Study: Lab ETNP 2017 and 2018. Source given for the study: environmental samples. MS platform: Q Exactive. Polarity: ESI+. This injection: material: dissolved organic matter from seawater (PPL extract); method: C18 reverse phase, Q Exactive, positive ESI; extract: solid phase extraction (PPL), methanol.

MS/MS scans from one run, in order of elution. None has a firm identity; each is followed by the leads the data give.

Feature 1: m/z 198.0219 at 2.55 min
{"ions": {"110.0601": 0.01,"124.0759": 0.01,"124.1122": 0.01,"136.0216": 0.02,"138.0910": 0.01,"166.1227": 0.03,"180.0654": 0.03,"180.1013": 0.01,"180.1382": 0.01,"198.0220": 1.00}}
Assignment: Fragments with one fitting formula: 110.0601 C6H8NO+. Formula: undetermined. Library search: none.

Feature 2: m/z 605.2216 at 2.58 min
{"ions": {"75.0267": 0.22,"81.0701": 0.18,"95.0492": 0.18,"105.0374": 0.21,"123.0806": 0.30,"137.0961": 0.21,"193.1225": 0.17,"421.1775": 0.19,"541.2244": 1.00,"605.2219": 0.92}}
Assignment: Fragments with one fitting formula: 137.0961 C9H13O+, 123.0806 C8H11O+, 95.0492 C6H7O+, 81.0701 C6H9+. Formula: undetermined. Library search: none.

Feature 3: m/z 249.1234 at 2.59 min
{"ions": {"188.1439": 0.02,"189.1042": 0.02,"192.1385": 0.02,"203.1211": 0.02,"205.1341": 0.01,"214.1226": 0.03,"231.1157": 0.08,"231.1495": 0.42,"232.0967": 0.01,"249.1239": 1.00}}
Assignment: Ion formula probably C13H17N2O3+.

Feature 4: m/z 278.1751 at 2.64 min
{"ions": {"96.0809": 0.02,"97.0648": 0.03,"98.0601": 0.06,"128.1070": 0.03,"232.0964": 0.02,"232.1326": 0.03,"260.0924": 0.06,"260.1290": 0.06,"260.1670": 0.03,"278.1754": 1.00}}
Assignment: Precursor loses C2H6O to 232.1326. Composition C16H24NO3+; not identified further.

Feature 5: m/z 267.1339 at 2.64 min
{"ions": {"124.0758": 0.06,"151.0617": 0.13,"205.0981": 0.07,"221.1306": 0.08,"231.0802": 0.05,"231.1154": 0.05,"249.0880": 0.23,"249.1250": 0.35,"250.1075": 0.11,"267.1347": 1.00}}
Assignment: Precursor loses NH3 to 250.1075. Peaks explained: 250.1075 C13H16NO4+, 205.0981 C11H13N2O2+, 124.0758 C7H10NO+. Ion formula probably C13H19N2O4+.

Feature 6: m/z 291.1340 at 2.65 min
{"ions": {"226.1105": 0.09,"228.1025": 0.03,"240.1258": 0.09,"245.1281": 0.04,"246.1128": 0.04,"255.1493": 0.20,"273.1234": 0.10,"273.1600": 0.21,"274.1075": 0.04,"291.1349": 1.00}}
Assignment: Precursor loses NH3 to 274.1075, H2O to 273.1234, CH3NO to 246.1128, CH2O2 to 245.1281. Main product ions: 274.1075 C15H16NO4+, 273.1234 C15H17N2O3+, 246.1128 C14H16NO3+. Ion formula probably C15H19N2O4+.

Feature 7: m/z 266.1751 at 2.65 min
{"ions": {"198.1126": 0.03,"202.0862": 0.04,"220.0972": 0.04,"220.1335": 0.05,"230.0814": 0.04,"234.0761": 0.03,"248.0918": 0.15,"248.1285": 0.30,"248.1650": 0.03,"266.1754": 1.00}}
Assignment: Precursor loses H2O to 248.1650, C2H6O to 220.1335, C5H8 to 198.1126. Fragment formulas: 220.1335 C13H18NO2+, 198.1126 C10H16NO3+. Ion formula probably C15H24NO3+.

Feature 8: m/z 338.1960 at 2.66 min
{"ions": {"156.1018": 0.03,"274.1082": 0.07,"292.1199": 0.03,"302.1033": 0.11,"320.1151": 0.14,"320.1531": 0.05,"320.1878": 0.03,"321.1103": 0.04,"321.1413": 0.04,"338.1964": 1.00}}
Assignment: Ion formula probably C18H28NO5+. Another ion of the same compound would help confirm this.

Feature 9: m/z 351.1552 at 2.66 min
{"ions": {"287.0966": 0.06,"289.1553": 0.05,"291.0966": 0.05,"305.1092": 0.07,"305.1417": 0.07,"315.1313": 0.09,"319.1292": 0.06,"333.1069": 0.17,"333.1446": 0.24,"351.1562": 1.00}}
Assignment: Precursor loses H2O to 333.1446, CH4O to 319.1292. C17H23N2O6+; most likely C17H22N2O6 as [M+H]+. No structure assigned. This scan alone may not settle the call.

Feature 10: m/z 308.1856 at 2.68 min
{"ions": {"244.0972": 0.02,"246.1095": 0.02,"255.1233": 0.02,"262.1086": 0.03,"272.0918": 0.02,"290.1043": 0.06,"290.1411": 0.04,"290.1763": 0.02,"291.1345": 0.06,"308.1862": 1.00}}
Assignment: Precursor loses H2O to 290.1763. Ion formula probably C17H26NO4+. This scan alone may not settle the call.

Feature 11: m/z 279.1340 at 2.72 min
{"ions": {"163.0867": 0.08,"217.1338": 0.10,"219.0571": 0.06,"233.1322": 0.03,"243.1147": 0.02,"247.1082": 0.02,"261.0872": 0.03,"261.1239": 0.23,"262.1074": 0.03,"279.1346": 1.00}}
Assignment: Precursor loses NH3 to 262.1074, H2O to 261.1239. Composition C14H19N2O4+; not identified further. This scan alone may not settle the call.

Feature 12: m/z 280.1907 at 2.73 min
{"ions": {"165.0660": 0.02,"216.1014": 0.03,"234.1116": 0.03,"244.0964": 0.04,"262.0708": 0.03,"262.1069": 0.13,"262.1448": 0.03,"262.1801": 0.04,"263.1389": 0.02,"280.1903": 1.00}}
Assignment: Precursor loses H2O to 262.1801. Ion formula probably C16H26NO3+. This scan alone may not settle the call.

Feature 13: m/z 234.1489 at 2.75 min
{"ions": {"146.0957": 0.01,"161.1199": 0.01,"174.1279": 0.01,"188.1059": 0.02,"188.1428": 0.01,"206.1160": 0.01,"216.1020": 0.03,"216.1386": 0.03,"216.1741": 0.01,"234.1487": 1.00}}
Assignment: Precursor loses H2O to 216.1386, CH2O2 to 188.1428, C2H6O to 188.1059, C2H4O2 to 174.1279. Composition C14H20NO2+; not identified further.

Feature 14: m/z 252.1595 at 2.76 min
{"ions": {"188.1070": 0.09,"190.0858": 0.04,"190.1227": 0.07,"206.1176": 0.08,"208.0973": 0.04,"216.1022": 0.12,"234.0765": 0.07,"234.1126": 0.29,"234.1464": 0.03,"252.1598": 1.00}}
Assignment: Precursor loses C2H6O to 206.1176. Ion formula probably C14H22NO3+.

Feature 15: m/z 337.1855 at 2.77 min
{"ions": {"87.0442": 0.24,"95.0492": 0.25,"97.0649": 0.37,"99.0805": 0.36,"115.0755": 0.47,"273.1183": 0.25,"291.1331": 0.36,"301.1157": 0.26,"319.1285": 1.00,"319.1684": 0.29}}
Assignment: Fragments with one fitting formula: 115.0755 C6H11O2+, 99.0805 C6H11O+, 97.0649 C6H9O+, 95.0492 C6H7O+, 87.0442 C4H7O2+. Formula: undetermined. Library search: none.

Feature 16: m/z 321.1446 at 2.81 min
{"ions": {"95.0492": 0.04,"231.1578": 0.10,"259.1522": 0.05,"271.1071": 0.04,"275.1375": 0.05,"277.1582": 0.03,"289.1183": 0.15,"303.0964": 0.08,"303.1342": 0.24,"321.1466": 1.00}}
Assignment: Precursor loses H2O to 303.1342, CH4O to 289.1183. Ion formula probably C16H21N2O5+. This scan alone may not settle the call.

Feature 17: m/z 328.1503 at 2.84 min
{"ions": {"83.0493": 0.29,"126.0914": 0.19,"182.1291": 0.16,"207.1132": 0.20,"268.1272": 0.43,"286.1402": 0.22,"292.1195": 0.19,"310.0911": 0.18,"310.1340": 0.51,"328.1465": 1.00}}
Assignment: Precursor loses C2H2O to 286.1402. Fragments with one fitting formula: 126.0914 C7H12NO+, 83.0493 C5H7O+. Formula: undetermined. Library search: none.

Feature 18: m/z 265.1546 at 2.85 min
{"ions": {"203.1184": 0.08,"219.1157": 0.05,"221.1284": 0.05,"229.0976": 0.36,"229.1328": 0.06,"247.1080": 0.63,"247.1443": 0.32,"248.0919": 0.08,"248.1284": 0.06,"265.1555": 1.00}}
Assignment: Precursor loses H2O to 247.1443. Composition C14H21N2O3+; not identified further. This scan alone may not settle the call.

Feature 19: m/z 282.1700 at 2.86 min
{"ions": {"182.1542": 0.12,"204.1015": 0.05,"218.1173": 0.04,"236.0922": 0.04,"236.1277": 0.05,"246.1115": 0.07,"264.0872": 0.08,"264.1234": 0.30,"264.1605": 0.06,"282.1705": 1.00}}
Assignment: Precursor loses H2O to 264.1605, C2H6O to 236.1277. C15H24NO4+; most likely C15H23NO4 as [M+H]+. No structure assigned.

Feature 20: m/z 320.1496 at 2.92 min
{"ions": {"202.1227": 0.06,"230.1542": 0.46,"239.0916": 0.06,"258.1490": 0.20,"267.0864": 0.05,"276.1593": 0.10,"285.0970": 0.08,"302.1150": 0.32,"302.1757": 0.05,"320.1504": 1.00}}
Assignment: Precursor loses CO2 to 276.1593. C17H22NO5+; most likely C17H21NO5 as [M+H]+. No structure assigned.

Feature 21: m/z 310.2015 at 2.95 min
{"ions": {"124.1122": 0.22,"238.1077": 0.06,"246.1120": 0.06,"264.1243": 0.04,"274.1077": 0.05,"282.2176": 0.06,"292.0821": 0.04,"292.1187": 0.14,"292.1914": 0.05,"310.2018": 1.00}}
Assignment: Precursor loses H2O to 292.1914. Ion formula probably C17H28NO4+. This scan alone may not settle the call.

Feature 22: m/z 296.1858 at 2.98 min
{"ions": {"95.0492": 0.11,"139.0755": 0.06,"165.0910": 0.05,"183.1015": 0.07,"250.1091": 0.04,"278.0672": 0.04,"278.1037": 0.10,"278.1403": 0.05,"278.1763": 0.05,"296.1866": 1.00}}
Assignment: Precursor loses H2O to 278.1763. Ion formula probably C16H26NO4+.

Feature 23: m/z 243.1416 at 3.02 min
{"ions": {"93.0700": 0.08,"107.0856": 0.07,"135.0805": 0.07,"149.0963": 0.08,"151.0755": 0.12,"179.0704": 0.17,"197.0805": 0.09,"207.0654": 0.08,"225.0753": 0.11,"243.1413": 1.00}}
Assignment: Fragments with one fitting formula: 107.0856 C8H11+, 93.0700 C7H9+. Formula: undetermined. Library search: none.

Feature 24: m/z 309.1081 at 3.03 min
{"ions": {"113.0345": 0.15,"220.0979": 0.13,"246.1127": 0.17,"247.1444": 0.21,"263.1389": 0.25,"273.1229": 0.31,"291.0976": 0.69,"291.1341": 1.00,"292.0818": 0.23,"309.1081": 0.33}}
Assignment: Precursor loses NH3 to 292.0818, H2O to 291.0976. Ion formula probably C14H17N2O6+.

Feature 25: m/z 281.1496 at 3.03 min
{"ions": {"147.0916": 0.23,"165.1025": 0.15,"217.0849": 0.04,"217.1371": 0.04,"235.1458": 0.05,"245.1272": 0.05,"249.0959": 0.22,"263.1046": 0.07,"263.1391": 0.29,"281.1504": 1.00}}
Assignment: Precursor loses H2O to 263.1391. Fragments: 263.1391 C14H19N2O3+, 165.1025 C9H13N2O+, 147.0916 C9H11N2+. Ion formula probably C14H21N2O4+.

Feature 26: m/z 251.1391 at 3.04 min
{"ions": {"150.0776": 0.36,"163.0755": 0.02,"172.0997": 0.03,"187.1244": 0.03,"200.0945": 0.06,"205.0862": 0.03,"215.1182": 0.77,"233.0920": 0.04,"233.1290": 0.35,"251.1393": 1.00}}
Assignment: Precursor loses H2O to 233.1290, 2 H2O to 215.1182. Fragment formulas: 233.1290 C13H17N2O2+, 215.1182 C13H15N2O+. C13H19N2O3+; most likely C13H18N2O3 as [M+H]+. No structure assigned.

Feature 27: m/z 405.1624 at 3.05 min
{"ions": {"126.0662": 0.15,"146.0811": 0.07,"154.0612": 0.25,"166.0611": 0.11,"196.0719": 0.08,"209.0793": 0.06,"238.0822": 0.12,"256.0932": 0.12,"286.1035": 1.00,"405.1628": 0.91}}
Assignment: Fragments with one fitting formula: 154.0612 C6H8N3O2+, 146.0811 C6H12NO3+, 126.0662 C5H8N3O+. Ranked ion formulas (unconfirmed): C15H25N4O9+ (97% of fragment height). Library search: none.

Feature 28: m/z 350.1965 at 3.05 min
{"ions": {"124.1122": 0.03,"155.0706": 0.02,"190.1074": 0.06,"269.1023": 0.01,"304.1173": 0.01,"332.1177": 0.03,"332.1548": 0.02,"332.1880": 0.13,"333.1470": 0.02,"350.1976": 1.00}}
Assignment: Ion formula probably C19H28NO5+.

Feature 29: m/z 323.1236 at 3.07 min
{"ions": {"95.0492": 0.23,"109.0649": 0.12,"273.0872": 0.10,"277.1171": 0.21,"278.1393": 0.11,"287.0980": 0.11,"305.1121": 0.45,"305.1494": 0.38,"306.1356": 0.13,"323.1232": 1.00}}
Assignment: Precursor loses H2O to 305.1121, CH2O2 to 277.1171. C15H19N2O6+; most likely C15H18N2O6 as [M+H]+. No structure assigned.

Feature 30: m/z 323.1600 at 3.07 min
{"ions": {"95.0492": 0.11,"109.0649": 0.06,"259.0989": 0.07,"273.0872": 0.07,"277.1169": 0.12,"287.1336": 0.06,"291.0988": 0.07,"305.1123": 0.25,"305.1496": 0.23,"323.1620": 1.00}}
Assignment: Precursor loses H2O to 305.1496. Ion formula probably C16H23N2O5+. This scan alone may not settle the call.

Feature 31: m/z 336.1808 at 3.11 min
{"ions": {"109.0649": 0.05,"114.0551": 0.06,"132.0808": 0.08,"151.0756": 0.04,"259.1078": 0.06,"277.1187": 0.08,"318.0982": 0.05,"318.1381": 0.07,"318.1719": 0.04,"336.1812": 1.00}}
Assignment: C18H26NO5+; most likely C18H25NO5 as [M+H]+. No structure assigned.
Candidates for C18H25NO5 [M+H]+, with the chance of each: Senecionine, CC=C1CC(C)C(C)(O)C(=O)OCC2=CCN3CCC(OC1=O)C23 0.24; COc1cccc(C(C)(CC(=O)O)NC(=O)CCC2CCCO2)c1 0.04; something else 0.72

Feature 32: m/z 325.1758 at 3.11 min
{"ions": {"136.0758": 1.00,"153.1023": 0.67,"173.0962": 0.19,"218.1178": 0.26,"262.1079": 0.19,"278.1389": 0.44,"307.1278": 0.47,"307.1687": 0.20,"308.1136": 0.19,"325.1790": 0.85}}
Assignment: Fragments with one fitting formula: 153.1023 C8H13N2O+, 136.0758 C8H10NO+. Formula: undetermined. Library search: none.

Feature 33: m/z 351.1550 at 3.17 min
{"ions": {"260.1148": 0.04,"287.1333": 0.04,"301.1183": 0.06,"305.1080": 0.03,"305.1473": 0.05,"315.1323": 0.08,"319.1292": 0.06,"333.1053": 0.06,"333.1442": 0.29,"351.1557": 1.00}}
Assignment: Precursor loses H2O to 333.1442, CH4O to 319.1292. Main product ions: 333.1442 C17H21N2O5+, 319.1292 C16H19N2O5+. Ion formula probably C17H23N2O6+.

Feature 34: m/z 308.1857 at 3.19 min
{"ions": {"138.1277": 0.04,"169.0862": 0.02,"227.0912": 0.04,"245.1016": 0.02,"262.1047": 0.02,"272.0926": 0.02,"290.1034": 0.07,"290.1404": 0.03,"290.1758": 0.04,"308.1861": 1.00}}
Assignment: Precursor loses H2O to 290.1758. Composition C17H26NO4+; not identified further. This scan alone may not settle the call.
